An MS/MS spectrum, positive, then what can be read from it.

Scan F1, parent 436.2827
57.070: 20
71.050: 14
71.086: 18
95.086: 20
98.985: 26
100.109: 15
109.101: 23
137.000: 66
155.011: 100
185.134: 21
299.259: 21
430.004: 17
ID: Best ion formula, uncertain: C21H43NO6P+. Estimated probability 0.54. RT 6.1 min.
Peak assignments: 57.070 C4H9+; 71.050 C4H7O+; 71.086 C5H11+; 95.086 C7H11+; 98.985 H4O4P+; 109.101 C8H13+; 137.000 C3H6O4P+; 155.011 C3H8O5P+; 185.134 C14H17+; 299.259 C18H35O3+

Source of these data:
Sample origin: Mus musculus
Instrument: Q Exactive
Run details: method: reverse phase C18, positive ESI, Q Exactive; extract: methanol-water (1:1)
Study: ABX 3D Mouse Plates 1-16
Repository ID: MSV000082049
